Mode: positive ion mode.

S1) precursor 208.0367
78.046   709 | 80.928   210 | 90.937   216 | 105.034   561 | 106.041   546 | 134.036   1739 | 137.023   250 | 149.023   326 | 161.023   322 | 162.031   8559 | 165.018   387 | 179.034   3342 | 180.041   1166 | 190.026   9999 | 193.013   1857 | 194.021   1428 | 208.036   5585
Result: Reads as metal adduct ion. Retention time: 102 s.

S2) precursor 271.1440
214.073   3691 [C12H10N2O2+•] | 215.082   592 [C12H11N2O2+] | 271.144   9999 [C16H19N2O2+ precursor]
Result: Ion formula probably C16H19N2O2+. Retention time: 115 s.
Ranked candidates for C16H18N2O2 [M+H]+: 0.45 Quinolactacin A, CCC(C)C1N=C(O)c2c1n(C)c1ccccc1c2=O | 0.23 Quinocitrinine B, CCC(C)C1NC(=O)c2cc3ccc(=O)cc-3n(C)c21 | 0.03 Quinolactacin E, CC(C)CC1NC(=O)c2c1n(C)c1ccccc1c2=O | 0.29 something else

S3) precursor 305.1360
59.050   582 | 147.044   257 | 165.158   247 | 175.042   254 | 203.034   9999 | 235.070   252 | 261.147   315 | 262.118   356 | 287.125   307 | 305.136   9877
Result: C15H22NaO5+; most likely C15H22O5 as [M+Na]+. No structure assigned. Retention time: 116 s.

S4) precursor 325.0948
64.978   593 | 69.034   3606 [C4H5O+] | 85.028   1511 [C4H5O2+] | 111.044   2091 [C6H7O2+] | 127.038   652 [C6H7O3+] | 213.935   687 | 231.278   568 | 302.107   663 | 319.287   561 | 325.095   9999 [C16H18KN2O3+ precursor]
Result: Ion formula probably C16H18KN2O3+. This ion alone may not settle the call. Retention time: 124 s.

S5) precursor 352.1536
50.974   297 | 65.061   324 | 73.997   344 | 119.849   369 | 135.022   404 | 188.070   927 [C11H10NO2+] | 204.905   375 | 290.094   3410 [C19H14O3+•] | 300.356   383 | 306.089   427 [C19H14O4+•] | 320.092   1708 | 322.145   593 | 336.123   1688 [C20H18NO4+] | 337.131   1125 [C20H19NO4+•] | 344.826   378 | 352.154   9999 [C21H22NO4+ precursor]
Result: Ion formula C21H22NO4+; adduct and structure open. This scan alone may not settle the call. Retention time: 131 s.
Ranked candidates for C21H23NO5 [M+H-H2O]+: 0.05 Homochelidonine, COc1ccc2c(c1OC)CN(C)C1c3cc4c(cc3CC(O)C21)OCO4 | 0.05 COc1cc2c(cc1OC)C(=O)CCc1cc3c(cc1CN(C)C2)OCO3 | 0.05 COc1ccc2c(c1OC)COC1(C2)c2cc3c(cc2CCN1C)OCO3 | 0.03 Allocryptopine, COc1ccc2c(c1OC)CN(C)CCc1cc3c(cc1C(=O)C2)OCO3 | 0.82 something else

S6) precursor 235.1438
72.081   1778 [C4H10N+ (*CCCCN)] | 89.107   2152 [C4H13N2+ (*NCCCCN)] | 119.049   349 | 147.044   9999 [C9H7O2+ coumaroyl acylium] | 218.118   1212 [C13H16NO2+] | 235.145   1128 [C13H19N2O2+ precursor]
Result: Likely Coumaroyl putrescin, NCCCCNC(=O)C=Cc1ccc(O)cc1 (C13H18N2O2, [M+H]+). Class: Cinnamic acids and derivatives. Retention time: 133 s.
Ranked candidates for C13H18N2O2 [M+H]+: 0.90 Coumaroyl putrescin, NCCCCNC(=O)C=Cc1ccc(O)cc1 | 0.10 something else

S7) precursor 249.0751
189.055   191 [C11H9O3+] | 203.070   2178 [C12H11O3+] | 221.081   711 [C12H13O4+] | 231.064   698 [C13H11O4+] | 249.075   9999 [C13H13O5+ precursor]
Result: C13H13O5+; most likely C13H12O5 as [M+H]+. No structure assigned. Retention time: 152 s.

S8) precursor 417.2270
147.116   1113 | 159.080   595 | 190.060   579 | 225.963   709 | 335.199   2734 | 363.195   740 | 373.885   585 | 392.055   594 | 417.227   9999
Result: C24H33O6+; most likely C24H32O6 as [M+H]+. No structure assigned. Retention time: 160 s.

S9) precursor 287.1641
58.986   409 | 69.070   2830 [C5H9+] | 81.070   698 [C6H9+] | 89.032   415 | 122.948   492 | 143.086   677 [C11H11+] | 145.101   962 [C11H13+] | 173.096   1886 [C12H13O+] | 175.039   1331 [C10H7O3+] | 185.096   1286 [C13H13O+] | 199.111   1031 [C14H15O+] | 202.959   484 | 213.091   1581 [C14H13O2+] | 217.087   2259 [C13H13O3+] | 218.094   673 [C13H14O3+•] | 223.148   486 [C17H19+] | 229.122   943 [C15H17O2+] | 231.102   4397 [C14H15O3+] | 241.159   2248 [C17H21O+] | 287.164   9999 [C18H23O3+ precursor]
Result: C18H23O3+; most likely C18H22O3 as [M+H]+. No structure assigned. Retention time: 167 s.

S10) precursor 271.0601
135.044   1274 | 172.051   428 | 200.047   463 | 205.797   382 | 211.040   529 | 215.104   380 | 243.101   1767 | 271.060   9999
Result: Ion formula probably C15H11O5+. Retention time: 172 s.

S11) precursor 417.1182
69.034   1466 [C4H5O+] | 86.884   486 | 87.112   546 | 121.029   813 [C7H5O2+] | 145.044   626 | 283.060   5248 [C16H11O5+] | 295.059   1080 [C17H11O5+] | 309.076   2009 [C18H13O5+] | 313.070   7099 [C17H13O6+] | 321.076   811 [C19H13O5+] | 335.092   1732 [C20H15O5+] | 337.070   9999 [C19H13O6+] | 363.086   7382 [C21H15O6+] | 381.097   7968 [C21H17O7+] | 417.122   721 [C21H21O9+ precursor]
Result: Tentatively CC1OC(c2c(O)cc3oc(-c4ccc(O)cc4)cc(=O)c3c2O)C(O)C(O)C1O or a related isomer (C21H20O9, [M+H]+). Class: Flavonoids. Retention time: 179 s.
Ranked candidates for C21H20O9 [M+H]+: 0.35 CC1OC(c2c(O)cc3oc(-c4ccc(O)cc4)cc(=O)c3c2O)C(O)C(O)C1O | 0.65 something else

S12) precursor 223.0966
55.018   6250 [C3H3O+] | 69.034   243 | 98.878   219 | 125.840   305 | 133.065   384 | 135.080   259 | 148.051   226 | 149.059   239 | 149.090   259 | 152.046   518 | 160.052   605 | 161.060   453 [C10H9O2+] | 163.075   2737 [C10H11O2+] | 167.070   776 [C9H11O3+] | 176.047   483 | 177.055   1430 [C10H9O3+] | 180.078   1276 [C10H12O3+•] | 190.062   1092 [C11H10O3+•] | 191.070   4799 [C11H11O3+] | 192.078   5699 [C11H12O3+•] | 193.086   444 [C11H13O3+] | 195.065   265 | 195.102   1078 [C11H15O3+] | 205.049   256 | 205.086   795 [C12H13O3+] | 208.037   9999 | 208.073   502 | 223.095   5839 [C12H15O4+ precursor]
Result: Tentatively 3,4,5-trimethoxycinnamic aldehyde, COc1cc(C=CC=O)cc(OC)c1OC (C12H14O4, [M+H]+). Class: Cinnamaldehydes. Retention time: 241 s.
Ranked candidates for C12H14O4 [M+H]+: 0.69 3,4,5-trimethoxycinnamic aldehyde, COc1cc(C=CC=O)cc(OC)c1OC | 0.05 Apiole, C=CCc1cc(OC)c2c(c1OC)OCO2 | 0.05 3-(2,4,5-Trimethoxyphenyl)-2-propenal, COc1cc(OC)c(OC)cc1C=CC=O | 0.21 something else

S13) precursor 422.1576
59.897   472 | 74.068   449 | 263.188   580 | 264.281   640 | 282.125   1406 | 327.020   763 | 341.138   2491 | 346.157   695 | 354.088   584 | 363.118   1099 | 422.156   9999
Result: Ion formula probably C22H25NNaO6+. Retention time: 290 s.

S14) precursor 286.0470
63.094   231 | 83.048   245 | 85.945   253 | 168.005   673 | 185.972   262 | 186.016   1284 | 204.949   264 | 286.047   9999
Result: Ranked ion formulas (unconfirmed): C11H13NO6P+ 0.26. Retention time: 294 s.

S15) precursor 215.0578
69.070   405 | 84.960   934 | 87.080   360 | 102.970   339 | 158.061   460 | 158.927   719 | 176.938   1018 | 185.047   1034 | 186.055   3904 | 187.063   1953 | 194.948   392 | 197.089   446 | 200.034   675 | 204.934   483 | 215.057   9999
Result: Reads as metal adduct ion. Retention time: 351 s.

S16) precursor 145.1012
85.029   132 | 91.054   1218 [C7H7+] | 97.008   522 | 103.054   201 | 104.009   152 | 105.070   2346 [C8H9+] | 115.054   1442 [C9H7+] | 116.062   199 | 117.070   3398 [C9H9+] | 121.966   449 | 122.019   5742 | 128.062   256 | 129.070   330 [C10H9+] | 130.078   2043 [C10H10+•] | 143.086   455 | 145.101   9999 [C11H13+ precursor]
Result: Ion formula C11H13+; adduct and structure open. Retention time: 362 s.
Ranked candidates for C11H14O [M+H-H2O]+: 0.04 4-methyl-1,2,3,4-tetrahydronaphthalen-1-ol, CC1CCC(O)c2ccccc21 | 0.04 1-methyl-3,4-dihydro-2H-naphthalen-1-ol, CC1(O)CCCc2ccccc21 | 0.03 2,2-dimethyl-1,3-dihydroinden-1-ol, CC1(C)Cc2ccccc2C1O | 0.89 something else

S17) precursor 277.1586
105.070   389 [C8H9+] | 155.086   413 [C12H11+] | 181.101   456 [C14H13+] | 183.118   384 | 193.100   487 [C15H13+] | 195.116   412 [C15H15+] | 199.131   322 | 207.117   1001 [C16H15+] | 220.123   420 | 234.141   439 [C18H18+•] | 235.112   746 [C17H15O+] | 247.112   705 [C18H15O+] | 249.164   1005 [C19H21+] | 259.148   1269 [C20H19+] | 262.134   1704 | 277.159   9999 [C20H21O+ precursor]
Result: Ion formula C20H21O+; adduct and structure open. Retention time: 414 s.
Ranked candidates for C20H22O2 [M+H-H2O]+: 0.17 uab-30, CC(=CC=CC(C)=CC(=O)O)C=C1CCCc2ccccc21 | 0.83 something else

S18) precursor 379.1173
55.018   550 [C3H3O+] | 321.077   2132 | 336.099   9999 [C20H16O5+•] | 351.124   1474 | 379.118   6376 [C22H19O6+ precursor]
Result: C22H19O6+; most likely C22H18O6 as [M+H]+. No structure assigned. Retention time: 414 s.
Ranked candidates for C22H18O6 [M+H]+: 0.15 COc1cc2oc3c(OC)c(-c4ccccc4)c(C=O)c(O)c3c2cc1OC (in silico) | 0.05 COc1cc2c(cc1OC)-c1c(c(C=O)cc3ccc(O)c(OC)c13)C2=CO | 0.80 something else

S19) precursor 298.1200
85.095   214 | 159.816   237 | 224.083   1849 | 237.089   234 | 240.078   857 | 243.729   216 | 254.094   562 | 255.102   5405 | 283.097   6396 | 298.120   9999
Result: Ranked ion formulas (unconfirmed): C14H21NO4P+ 0.60. Assuming C14H21NO4P+: fragments: 254.094 C12H17NO3P+, 240.078 C11H15NO3P+. Retention time: 424 s.

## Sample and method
Acquired on: Q Exactive
Method: ddMS2 collision energy 15 eV with in-source fragmentation
Run type: standard
Material: NIH natural products library pooled plates 8, 10, 18, 20, 28
Data set: IIN - Benchmarking dataset - NIH Natural Products - Dilutions and in-source fragmentation experiments
MassIVE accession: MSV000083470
